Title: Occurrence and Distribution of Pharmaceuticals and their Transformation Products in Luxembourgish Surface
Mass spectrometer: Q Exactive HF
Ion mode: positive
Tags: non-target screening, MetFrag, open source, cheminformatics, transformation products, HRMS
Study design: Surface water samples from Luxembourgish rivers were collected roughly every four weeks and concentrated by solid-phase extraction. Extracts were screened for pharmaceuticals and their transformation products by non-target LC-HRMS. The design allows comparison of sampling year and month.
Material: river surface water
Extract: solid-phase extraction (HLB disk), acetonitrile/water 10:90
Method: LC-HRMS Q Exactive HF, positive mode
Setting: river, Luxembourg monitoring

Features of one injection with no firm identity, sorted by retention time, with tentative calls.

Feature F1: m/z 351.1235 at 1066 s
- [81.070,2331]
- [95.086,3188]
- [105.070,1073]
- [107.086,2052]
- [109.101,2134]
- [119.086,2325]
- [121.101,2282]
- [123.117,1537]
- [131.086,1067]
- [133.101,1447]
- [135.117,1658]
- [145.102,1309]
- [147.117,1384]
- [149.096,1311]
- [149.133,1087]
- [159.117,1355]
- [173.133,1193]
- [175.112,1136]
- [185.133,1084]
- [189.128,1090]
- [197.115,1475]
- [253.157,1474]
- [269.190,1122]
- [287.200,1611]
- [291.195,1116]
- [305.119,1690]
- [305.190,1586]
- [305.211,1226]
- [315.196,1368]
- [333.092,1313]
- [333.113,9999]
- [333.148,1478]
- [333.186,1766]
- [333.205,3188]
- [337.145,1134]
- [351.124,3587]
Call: Best ion formula, uncertain: C21H19O5+. A better scan would help confirm this.

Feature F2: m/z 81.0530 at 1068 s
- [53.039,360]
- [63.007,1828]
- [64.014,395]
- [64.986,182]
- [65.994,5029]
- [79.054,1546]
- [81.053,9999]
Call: Best ion formula, uncertain: C5H6N+. The selected precursor is its M+1 isotope peak.

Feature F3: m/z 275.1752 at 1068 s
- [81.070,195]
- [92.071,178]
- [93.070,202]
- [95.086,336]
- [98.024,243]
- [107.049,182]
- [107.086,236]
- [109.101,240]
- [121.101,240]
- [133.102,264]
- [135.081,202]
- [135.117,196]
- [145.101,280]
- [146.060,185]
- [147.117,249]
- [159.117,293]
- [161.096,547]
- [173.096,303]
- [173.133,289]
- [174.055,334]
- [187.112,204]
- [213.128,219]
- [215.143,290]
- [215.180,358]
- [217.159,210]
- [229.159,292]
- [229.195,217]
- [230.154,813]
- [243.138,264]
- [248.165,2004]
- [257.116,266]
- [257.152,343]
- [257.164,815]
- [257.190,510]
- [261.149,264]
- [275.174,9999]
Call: Likely formula C16H22N2O2 ([M+H]+, ion C16H23N2O2+). A better scan would help confirm this. Confidence 0.72.
Fragment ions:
275.174: C16H23N2O2+ (precursor)
248.165: C15H22NO2+ (loss of HCN)
230.154: C15H20NO+ (loss of CH3NO)
217.159: C15H21O+ (loss of CH2N2O)
215.143: C15H19O+ (loss of CH4N2O)
213.128: C15H17O+ (loss of CH6N2O)
187.112: C13H15O+ (loss of C3H8N2O)
174.055: C10H8NO2+
173.133: C13H17+
173.096: C12H13O+
161.096: C11H13O+
159.117: C12H15+
147.117: C11H15+
146.060: C9H8NO+
145.101: C11H13+
135.117: C10H15+
135.081: C9H11O+
133.102: C10H13+
121.101: C9H13+
109.101: C8H13+
107.086: C8H11+
107.049: C7H7O+
98.024: C4H4NO2+
95.086: C7H11+
93.070: C7H9+
92.071: C3H10NO2+
81.070: C6H9+

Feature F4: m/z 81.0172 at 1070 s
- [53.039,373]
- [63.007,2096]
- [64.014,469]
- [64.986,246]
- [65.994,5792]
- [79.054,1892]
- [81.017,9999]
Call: Neutral losses: H2O to 63.007.

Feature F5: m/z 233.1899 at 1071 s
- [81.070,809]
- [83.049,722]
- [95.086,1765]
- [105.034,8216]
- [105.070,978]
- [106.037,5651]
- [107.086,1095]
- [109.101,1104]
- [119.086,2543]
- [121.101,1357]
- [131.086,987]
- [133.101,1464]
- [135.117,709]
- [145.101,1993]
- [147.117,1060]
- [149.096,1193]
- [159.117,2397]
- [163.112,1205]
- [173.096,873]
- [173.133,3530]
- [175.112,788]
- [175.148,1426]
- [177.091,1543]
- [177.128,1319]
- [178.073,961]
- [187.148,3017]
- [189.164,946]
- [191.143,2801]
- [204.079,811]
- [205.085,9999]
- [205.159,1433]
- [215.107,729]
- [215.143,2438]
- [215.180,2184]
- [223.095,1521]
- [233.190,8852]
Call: Ion formula C16H25O+; adduct and structure open. Confidence 1.00.
Fragment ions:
233.190: C16H25O+ (precursor)
215.180: C16H23+ (loss of H2O)
205.159: C14H21O+ (loss of C2H4)
191.143: C13H19O+ (loss of C3H6)
189.164: C14H21+ (loss of C2H4O)
187.148: C14H19+ (loss of C2H6O)
177.128: C12H17O+ (loss of C4H8)
175.148: C13H19+ (loss of C3H6O)
175.112: C12H15O+ (loss of C4H10)
173.133: C13H17+ (loss of C3H8O)
163.112: C11H15O+ (loss of C5H10)
159.117: C12H15+ (loss of C4H10O)
149.096: C10H13O+ (loss of C6H12)
147.117: C11H15+ (loss of C5H10O)
145.101: C11H13+ (loss of C5H12O)
135.117: C10H15+ (loss of C6H10O)
133.101: C10H13+
131.086: C10H11+
121.101: C9H13+
119.086: C9H11+
109.101: C8H13+
107.086: C8H11+
105.070: C8H9+
105.034: C7H5O+
95.086: C7H11+
83.049: C5H7O+
81.070: C6H9+

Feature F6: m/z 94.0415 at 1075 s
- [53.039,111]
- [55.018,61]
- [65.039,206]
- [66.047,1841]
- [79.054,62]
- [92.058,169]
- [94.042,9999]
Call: Neutral losses: CO to 66.047. Low-mass fragments fit 65.039 C5H5+, 53.039 C4H5+.

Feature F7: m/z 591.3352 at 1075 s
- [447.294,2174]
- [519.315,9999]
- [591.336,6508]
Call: Best ion formula, uncertain: C27H52NaO12+. Confidence 0.53.
Fragment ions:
591.336: C27H52NaO12+ (precursor)
447.294: C21H44NaO8+

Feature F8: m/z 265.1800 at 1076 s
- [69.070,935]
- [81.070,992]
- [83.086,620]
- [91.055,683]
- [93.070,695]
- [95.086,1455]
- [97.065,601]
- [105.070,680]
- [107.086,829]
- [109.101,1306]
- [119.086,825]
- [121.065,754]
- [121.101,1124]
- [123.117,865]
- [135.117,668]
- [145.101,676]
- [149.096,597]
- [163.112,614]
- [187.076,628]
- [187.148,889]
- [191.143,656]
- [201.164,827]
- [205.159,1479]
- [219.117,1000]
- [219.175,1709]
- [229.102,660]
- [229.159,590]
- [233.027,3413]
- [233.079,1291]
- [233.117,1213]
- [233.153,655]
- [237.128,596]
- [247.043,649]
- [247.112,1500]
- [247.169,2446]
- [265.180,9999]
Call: Ion formula C16H25O3+; adduct and structure open. Confidence 1.00.
Fragment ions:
265.180: C16H25O3+ (precursor)
247.169: C16H23O2+ (loss of H2O)
233.153: C15H21O2+ (loss of CH4O)
229.159: C16H21O+ (loss of 2 H2O)
219.175: C15H23O+ (loss of CH2O2)
205.159: C14H21O+ (loss of C2H4O2)
201.164: C15H21+ (loss of CH2O2 + H2O)
191.143: C13H19O+ (loss of C3H6O2)
187.148: C14H19+ (loss of C2H6O3)
163.112: C11H15O+
149.096: C10H13O+
145.101: C11H13+
135.117: C10H15+
123.117: C9H15+
121.101: C9H13+
121.065: C8H9O+
119.086: C9H11+
109.101: C8H13+
107.086: C8H11+
105.070: C8H9+
97.065: C6H9O+
95.086: C7H11+
93.070: C7H9+
91.055: C7H7+
83.086: C6H11+
81.070: C6H9+
69.070: C5H9+

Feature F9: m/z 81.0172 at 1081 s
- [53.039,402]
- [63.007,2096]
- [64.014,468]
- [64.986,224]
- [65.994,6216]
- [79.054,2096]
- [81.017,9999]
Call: Neutral losses: H2O to 63.007.

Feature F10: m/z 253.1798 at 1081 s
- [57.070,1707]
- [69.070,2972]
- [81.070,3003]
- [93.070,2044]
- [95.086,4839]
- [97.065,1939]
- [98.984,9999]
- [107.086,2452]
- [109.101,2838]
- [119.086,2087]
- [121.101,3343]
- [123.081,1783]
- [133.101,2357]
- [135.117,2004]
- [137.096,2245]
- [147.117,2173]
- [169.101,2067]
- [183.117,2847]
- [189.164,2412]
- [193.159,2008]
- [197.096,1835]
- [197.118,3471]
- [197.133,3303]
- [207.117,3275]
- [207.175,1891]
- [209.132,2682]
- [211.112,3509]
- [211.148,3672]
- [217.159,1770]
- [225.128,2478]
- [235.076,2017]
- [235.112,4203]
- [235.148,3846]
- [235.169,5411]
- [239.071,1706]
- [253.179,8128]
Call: Best ion formula, uncertain: C15H25O3+. Confidence 0.63.
Fragment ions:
253.179: C15H25O3+ (precursor)
235.169: C15H23O2+ (loss of H2O)
217.159: C15H21O+ (loss of 2 H2O)
207.175: C14H23O+ (loss of CH2O2)
197.118: C11H17O3+ (loss of C4H8)
193.159: C13H21O+ (loss of C2H4O2)
189.164: C14H21+ (loss of CH2O2 + H2O)
183.117: C14H15+ (loss of CH10O3)
169.101: C13H13+ (loss of C2H12O3)
147.117: C11H15+
137.096: C9H13O+
135.117: C10H15+
133.101: C10H13+
123.081: C8H11O+
121.101: C9H13+
119.086: C9H11+
109.101: C8H13+
107.086: C8H11+
97.065: C6H9O+
95.086: C7H11+
93.070: C7H9+
81.070: C6H9+
69.070: C5H9+
57.070: C4H9+

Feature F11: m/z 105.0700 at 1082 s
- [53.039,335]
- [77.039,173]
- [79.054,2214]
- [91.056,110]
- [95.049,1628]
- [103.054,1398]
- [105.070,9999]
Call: Ion formula C8H9+; adduct and structure open.

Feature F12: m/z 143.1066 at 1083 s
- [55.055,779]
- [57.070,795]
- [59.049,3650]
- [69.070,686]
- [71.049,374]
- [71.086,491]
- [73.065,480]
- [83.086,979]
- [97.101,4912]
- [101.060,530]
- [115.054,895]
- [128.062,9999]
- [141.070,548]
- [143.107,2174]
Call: Likely formula C8H14O2 ([M+H]+, ion C8H15O2+).

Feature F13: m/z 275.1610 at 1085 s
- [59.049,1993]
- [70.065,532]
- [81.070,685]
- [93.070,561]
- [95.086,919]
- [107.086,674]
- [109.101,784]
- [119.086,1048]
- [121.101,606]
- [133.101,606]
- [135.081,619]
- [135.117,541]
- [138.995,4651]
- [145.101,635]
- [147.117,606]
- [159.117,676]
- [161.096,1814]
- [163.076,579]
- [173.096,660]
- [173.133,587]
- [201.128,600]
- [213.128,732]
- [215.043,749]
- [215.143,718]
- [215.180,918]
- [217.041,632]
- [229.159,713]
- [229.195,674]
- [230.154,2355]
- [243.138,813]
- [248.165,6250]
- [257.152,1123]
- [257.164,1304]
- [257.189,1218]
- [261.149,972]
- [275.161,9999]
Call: Best ion formula, uncertain: C15H24NaO3+. This ion alone may not settle the call.

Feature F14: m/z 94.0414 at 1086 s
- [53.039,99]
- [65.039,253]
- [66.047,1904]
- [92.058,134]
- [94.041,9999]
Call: Neutral losses: CO to 66.047. Low-mass fragments fit 65.039 C5H5+, 53.039 C4H5+.

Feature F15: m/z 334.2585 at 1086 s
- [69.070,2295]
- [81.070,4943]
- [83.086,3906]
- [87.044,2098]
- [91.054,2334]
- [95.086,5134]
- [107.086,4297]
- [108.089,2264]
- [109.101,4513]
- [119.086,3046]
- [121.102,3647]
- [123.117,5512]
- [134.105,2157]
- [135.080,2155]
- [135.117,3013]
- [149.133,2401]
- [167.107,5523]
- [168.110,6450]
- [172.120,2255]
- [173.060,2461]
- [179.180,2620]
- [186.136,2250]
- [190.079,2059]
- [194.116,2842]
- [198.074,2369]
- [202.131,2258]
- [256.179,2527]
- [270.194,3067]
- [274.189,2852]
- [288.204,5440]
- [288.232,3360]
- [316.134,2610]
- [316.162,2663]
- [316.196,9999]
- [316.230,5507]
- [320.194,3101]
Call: Low-mass fragments fit 149.133 C11H17+, 123.117 C9H15+, 121.102 C9H13+, 119.086 C9H11+, 109.101 C8H13+, 107.086 C8H11+, 95.086 C7H11+, 91.054 C7H7+, 87.044 C4H7O2+, 83.086 C6H11+, 81.070 C6H9+, 69.070 C5H9+. Commonly read as 91.054 (benzyl or tropylium), though other structures fit.
